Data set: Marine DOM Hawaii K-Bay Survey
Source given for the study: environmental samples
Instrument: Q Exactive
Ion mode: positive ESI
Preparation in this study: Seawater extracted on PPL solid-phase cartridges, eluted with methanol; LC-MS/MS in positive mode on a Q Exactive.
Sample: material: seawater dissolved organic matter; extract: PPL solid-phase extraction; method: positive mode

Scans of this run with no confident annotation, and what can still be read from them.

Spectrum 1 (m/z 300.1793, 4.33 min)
81.0701 5 C6H9+
86.0966 5 C5H12N+
97.0649 2
107.0857 2
109.0649 5 C7H9O+
116.1069 6 C6H14NO+
119.0855 3
121.0646 2
123.0803 3
131.0859 2
136.0397 5 C7H6NO2+
149.0962 2
151.0391 6 C8H7O3+
153.0549 6 C8H9O3+
157.1013 6 C12H13+
163.0754 2
173.0957 4 C12H13O+
175.1119 2
177.0912 2
180.1381 4 C11H18NO+
185.0956 2
191.1066 5 C12H15O2+
203.1068 2
205.0858 2
208.1331 8 C12H18NO2+ (C3H8O3 lost)
219.1021 5 C13H15O3+ (C2H11NO2 lost)
237.1127 5 C13H17O4+ (C2H9NO lost)
241.1225 2
247.1329 2
255.1378 6
265.1068 6
265.1429 4 C15H21O4+ (H2O + NH3 lost)
268.1540 100 C14H22NO4+ (CH4O lost)
269.1306 2
269.1572 22
300.1828 23 C15H26NO5+ precursor
Assignment: Ion formula probably C15H26NO5+. A better scan would help confirm this.

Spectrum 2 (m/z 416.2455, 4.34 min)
87.0443 4 C4H7O2+
89.0598 39 C4H9O2+
107.0857 2
109.0649 5 C7H9O+
117.0546 100 C5H9O3+
118.0579 8
123.0807 4 C8H11O+
133.0858 26 C6H13O3+
161.0811 10 C7H13O4+
173.0961 2
177.1126 7 C8H17O4+
189.0913 4
203.1074 2
211.1120 4
231.1018 4
257.1184 4
271.0959 2
271.1332 2
289.1078 2
289.1440 4
299.1265 2
303.1223 2
317.1021 4
317.1382 5
335.1126 5
335.1479 6
345.1328 5
353.1233 5
363.1070 6
363.1472 7
375.1426 4
381.1164 6
381.1576 9
399.1363 5
399.2228 7 C17H35O10+ (NH3 lost)
416.2497 7 C17H38NO10+ precursor
Assignment: Tentatively COC(=O)COCCOCCOCCOCCOCCOCCOCCO or a related isomer (C17H34O10, [M+NH4]+). Class: Carboxylic acids and derivatives.
Chance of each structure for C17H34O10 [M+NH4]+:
COC(=O)COCCOCCOCCOCCOCCOCCOCCO 38%
none of these 62%

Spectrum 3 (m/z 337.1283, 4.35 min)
107.0855 15 C8H11+
119.0854 15 C9H11+
133.1013 14 C10H13+
145.1012 16 C11H13+
157.1012 22 C12H13+
159.0808 15 C11H11O+
159.1167 16 C12H15+
161.0958 15 C11H13O+
171.1169 16 C13H15+
185.0963 19 C13H13O+
185.1324 16 C14H17+
203.1064 16 C13H15O2+
215.1068 17 C14H15O2+
217.1225 14 C14H17O2+
227.1063 15 C15H15O2+
229.1225 19 C15H17O2+
231.0997 23
245.1199 16
246.1153 14
248.1297 14
273.1138 17 C16H17O4+ (CH2O2 + H2O lost)
273.1482 19
274.1065 23 C12H18O7+•
274.1462 16
275.1291 15 C16H19O4+ (CH2O3 lost)
291.1257 22
292.1187 17
292.1556 17
293.1454 14
301.1433 19
319.1187 38 C17H19O6+ (H2O lost)
319.1561 24
320.1133 25
320.1501 32
321.1393 16
337.1277 100 C17H21O7+ precursor
Assignment: Ion C17H21O7+, likely [M+H]+ of C17H20O7; structure open.

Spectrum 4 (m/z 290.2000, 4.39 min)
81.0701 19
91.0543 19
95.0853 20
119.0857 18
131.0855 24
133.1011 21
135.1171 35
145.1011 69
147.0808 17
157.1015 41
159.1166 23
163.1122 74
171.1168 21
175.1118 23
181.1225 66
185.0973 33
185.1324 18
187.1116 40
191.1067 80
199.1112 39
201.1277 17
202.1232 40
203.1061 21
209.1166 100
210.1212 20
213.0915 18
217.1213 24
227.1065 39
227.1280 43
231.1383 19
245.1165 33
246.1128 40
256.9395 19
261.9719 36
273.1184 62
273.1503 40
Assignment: By mass alone: 95.0853 C7H11+, 81.0701 C6H9+.

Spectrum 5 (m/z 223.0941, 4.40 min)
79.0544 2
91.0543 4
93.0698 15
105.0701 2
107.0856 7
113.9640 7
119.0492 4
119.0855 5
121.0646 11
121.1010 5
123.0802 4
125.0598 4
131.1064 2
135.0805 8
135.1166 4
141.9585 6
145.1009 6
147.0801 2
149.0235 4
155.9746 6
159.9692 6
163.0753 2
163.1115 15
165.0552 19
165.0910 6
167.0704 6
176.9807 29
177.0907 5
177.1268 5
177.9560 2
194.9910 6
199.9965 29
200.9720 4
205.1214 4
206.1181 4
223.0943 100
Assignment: Ion formula probably C10H16NaO4+. A better scan would help confirm this.

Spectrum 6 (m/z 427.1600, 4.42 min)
83.0492 28 C5H7O+
95.0491 26 C6H7O+
105.0700 27 C8H9+
161.0962 30 C11H13O+
211.1109 27 C15H15O+
229.1225 35 C15H17O2+
243.1012 34 C15H15O3+
245.1165 32 C15H17O3+
255.1376 31 C17H19O2+
257.1172 53 C16H17O3+
271.1320 27 C17H19O3+
273.1125 28 C16H17O4+
283.1323 41 C18H19O3+
285.1112 29 C17H17O4+
287.1270 28 C17H19O4+
301.1069 26 C17H17O5+
301.1420 71 C18H21O4+
303.1222 34 C17H19O5+
317.1389 30 C18H21O5+
319.1175 31 C17H19O6+
329.1006 28 C18H17O6+ (C2H10O4 lost)
329.1375 66 C19H21O5+ (CH6O5 lost)
347.1123 42 C18H19O7+ (C2H8O3 lost)
347.1488 81 C19H23O6+ (CH4O4 lost)
351.1431 32 C18H23O7+ (C2H4O3 lost)
357.1331 48
363.1447 30 C19H23O7+ (CH2O2 + H2O lost)
365.1236 33 C18H21O8+ (C2H6O2 lost)
365.1595 29 C19H25O7+ (CH2O3 lost)
375.1440 87
392.1375 33
393.1083 68
393.1584 100
410.1455 30
411.1272 36 C19H23O10+ (CH4 lost)
411.1689 29
Assignment: Ion formula probably C20H27O10+. A better scan would help confirm this.

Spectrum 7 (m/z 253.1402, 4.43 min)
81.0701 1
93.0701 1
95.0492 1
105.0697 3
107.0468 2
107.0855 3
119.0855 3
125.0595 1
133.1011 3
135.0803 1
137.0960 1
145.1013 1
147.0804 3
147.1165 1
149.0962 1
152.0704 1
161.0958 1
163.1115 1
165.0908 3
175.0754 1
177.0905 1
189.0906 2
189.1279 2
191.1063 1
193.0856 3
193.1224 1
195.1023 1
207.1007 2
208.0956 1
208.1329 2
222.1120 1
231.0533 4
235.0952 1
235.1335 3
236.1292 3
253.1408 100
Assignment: By mass alone: 81.0701 C6H9+.

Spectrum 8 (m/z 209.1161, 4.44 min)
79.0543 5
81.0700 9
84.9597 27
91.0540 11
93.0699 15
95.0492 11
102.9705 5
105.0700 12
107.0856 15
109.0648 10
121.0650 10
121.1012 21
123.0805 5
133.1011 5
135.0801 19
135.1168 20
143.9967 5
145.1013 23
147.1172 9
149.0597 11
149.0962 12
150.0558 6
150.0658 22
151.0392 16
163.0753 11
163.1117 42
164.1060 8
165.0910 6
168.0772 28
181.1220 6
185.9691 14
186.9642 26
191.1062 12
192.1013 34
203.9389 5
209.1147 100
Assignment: Precursor loses H2O to 191.1062, CH2O2 to 163.1117, CH2O2 + H2O to 145.1013, C2H2O3 to 135.1168. By mass alone: 147.1172 C11H15+, 145.1013 C11H13+, 135.1168 C10H15+, 133.1011 C10H13+, 121.1012 C9H13+, 107.0856 C8H11+, 105.0700 C8H9+, 93.0699 C7H9+, 91.0540 C7H7+, 81.0700 C6H9+, 79.0543 C6H7+.

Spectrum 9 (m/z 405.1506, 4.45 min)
81.0699 4 C6H9+
83.0493 5 C5H7O+
97.0648 5 C6H9O+
107.0856 4 C8H11+
109.0649 4 C7H9O+
119.0857 4 C9H11+
121.1013 4 C9H13+
131.0855 6 C10H11+
137.0598 4 C8H9O2+
139.0758 4 C8H11O2+
143.0857 4 C11H11+
151.0750 4 C9H11O2+
161.0960 4 C11H13O+
163.0750 4 C10H11O2+
173.0963 4 C12H13O+
183.1168 4 C14H15+
187.1111 5 C13H15O+
197.1323 4 C15H17+
201.0912 5 C13H13O2+
203.1061 4 C13H15O2+
211.1118 4 C15H15O+
216.1747 4
236.1484 4
253.1224 4 C17H17O2+
307.1167 4
314.1395 4
341.1391 5
342.1376 4
345.1346 5 C19H21O6+ (H5NaO2 lost)
359.1498 8
360.1478 9
365.1187 4 C16H22NaO8+ (C3H4 lost)
373.1305 10
387.1429 20 C19H24NaO7+ (H2O lost)
388.1403 10
405.1521 100 C19H26NaO8+ precursor
Assignment: Ion formula probably C19H26NaO8+.

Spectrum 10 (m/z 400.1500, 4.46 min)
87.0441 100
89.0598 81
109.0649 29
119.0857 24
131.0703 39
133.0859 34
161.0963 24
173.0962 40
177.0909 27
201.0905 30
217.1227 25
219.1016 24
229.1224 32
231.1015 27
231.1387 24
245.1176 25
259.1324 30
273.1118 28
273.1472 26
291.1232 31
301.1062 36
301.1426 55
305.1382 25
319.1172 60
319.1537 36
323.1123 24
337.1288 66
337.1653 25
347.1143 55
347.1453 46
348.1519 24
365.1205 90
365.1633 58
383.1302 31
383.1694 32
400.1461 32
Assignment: Precursor loses C2H8NO4P to 259.1324. By mass alone: 119.0857 C9H11+, 89.0598 C4H9O2+, 87.0441 C4H7O2+.

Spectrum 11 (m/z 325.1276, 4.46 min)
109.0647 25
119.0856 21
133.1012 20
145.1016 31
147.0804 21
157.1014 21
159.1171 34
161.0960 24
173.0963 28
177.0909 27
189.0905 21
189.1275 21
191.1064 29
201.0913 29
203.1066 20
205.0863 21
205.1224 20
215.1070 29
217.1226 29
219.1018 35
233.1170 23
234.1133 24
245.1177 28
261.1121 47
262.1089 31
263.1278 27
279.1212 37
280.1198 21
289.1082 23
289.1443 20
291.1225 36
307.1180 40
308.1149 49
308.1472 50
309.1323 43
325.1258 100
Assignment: Likely calcium adduct ion: CaC13H26O5Na+.

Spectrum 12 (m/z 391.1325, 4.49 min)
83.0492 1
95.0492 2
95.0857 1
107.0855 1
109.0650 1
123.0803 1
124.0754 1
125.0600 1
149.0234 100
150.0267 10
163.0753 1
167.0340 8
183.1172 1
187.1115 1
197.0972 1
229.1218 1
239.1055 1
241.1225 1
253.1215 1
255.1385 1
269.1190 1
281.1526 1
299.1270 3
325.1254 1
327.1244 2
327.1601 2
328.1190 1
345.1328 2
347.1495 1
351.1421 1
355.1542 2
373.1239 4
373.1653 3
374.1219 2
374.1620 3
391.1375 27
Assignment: Ranked ion formulas (unconfirmed): C19H23N2O5S+ (score 0.60, explains 73%). Top candidate: [M+H]+ of C19H22N2O5S. Assuming C19H23N2O5S+: peaks explained: 373.1239 C19H21N2O4S+, 167.0340 C8H7O4+, 149.0234 C8H5O3+.

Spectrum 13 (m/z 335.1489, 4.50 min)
89.0598 15 C4H9O2+
107.0856 6 C8H11+
109.0648 12 C7H9O+
123.0806 6 C8H11O+
131.0857 5 C10H11+
133.0859 10 C6H13O3+
133.1017 5 C10H13+
157.1015 14 C12H13+
159.0807 6 C11H11O+
159.1169 9 C12H15+
161.0963 9 C11H13O+
163.0746 6 C10H11O2+
171.1165 11 C13H15+
173.0963 10 C12H13O+
187.1116 10 C13H15O+
201.1269 9 C14H17O+
215.1072 12 C14H15O2+
215.1435 5 C15H19O+
225.1276 5 C16H17O+
229.1224 16 C15H17O2+
243.1009 5 C15H15O3+ (C3H8O3 lost)
243.1380 16 C16H19O2+ (C2H4O4 lost)
247.1335 9 C15H19O3+ (C3H4O3 lost)
271.1328 19 C17H19O3+ (CH2O2 + H2O lost)
272.1300 5
289.1435 15 C17H21O4+ (CH2O2 lost)
290.1387 6
299.1301 5 C18H19O4+ (2 H2O lost)
300.1225 5
303.1322 32
317.1047 6
317.1412 23
318.0989 7
318.1356 21
318.1714 8
335.1492 100 C18H23O6+ precursor
Assignment: Ion C18H23O6+, likely [M+H]+ of C18H22O6; structure open.

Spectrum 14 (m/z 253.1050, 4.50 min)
91.0542 3 C7H7+
95.0492 4 C6H7O+
95.0854 3 C7H11+
105.0699 3 C8H9+
107.0469 10 C5H8NaO+
107.0856 7 C8H11+
109.0648 4 C7H9O+
119.0854 6 C9H11+
121.1014 3 C9H13+
123.0805 6 C8H11O+
124.0758 3
133.1014 10 C10H13+
135.0805 4 C9H11O+
139.0755 3 C8H11O2+
145.1010 3
147.0803 9 C10H11O+
147.1164 3
149.0965 3 C10H13O+
151.0755 3 C9H11O2+
161.0964 4 C11H13O+ (H5NaO4 lost)
165.0912 3 C10H13O2+ (CH5NaO3 lost)
175.1121 3
177.0907 4 C11H13O2+ (H5NaO3 lost)
179.1063 3 C11H15O2+ (H3NaO3 lost)
180.1022 3
189.0906 3
193.0856 9 C11H13O3+ (H5NaO2 lost)
195.1010 3 C11H15O3+ (H3NaO2 lost)
207.1015 7
217.1225 7
222.0764 3
222.1131 3
235.0963 7
235.1332 9
236.1292 3
253.1046 100 C11H18NaO5+ precursor
Assignment: Ion formula probably C11H18NaO5+.

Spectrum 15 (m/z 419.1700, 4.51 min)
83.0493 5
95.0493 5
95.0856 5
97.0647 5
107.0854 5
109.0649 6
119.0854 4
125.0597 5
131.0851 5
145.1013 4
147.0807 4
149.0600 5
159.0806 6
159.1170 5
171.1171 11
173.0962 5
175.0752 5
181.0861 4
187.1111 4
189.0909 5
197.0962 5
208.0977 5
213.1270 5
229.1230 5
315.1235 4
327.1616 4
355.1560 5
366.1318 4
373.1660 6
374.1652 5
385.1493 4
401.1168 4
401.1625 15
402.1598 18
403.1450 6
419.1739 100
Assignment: Precursor loses CH2O2 to 373.1660, CH2O2 + H2O to 355.1560. By mass alone: 171.1171 C13H15+, 159.1170 C12H15+, 145.1013 C11H13+, 131.0851 C10H11+, 119.0854 C9H11+, 107.0854 C8H11+, 95.0856 C7H11+.

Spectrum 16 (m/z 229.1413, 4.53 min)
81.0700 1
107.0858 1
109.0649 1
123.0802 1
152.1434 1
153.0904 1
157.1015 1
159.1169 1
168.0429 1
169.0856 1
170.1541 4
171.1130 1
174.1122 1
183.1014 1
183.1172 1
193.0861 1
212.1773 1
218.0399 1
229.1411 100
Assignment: Ion formula C10H22NaO4+; adduct and structure open. Another ion of the same compound would help confirm this.
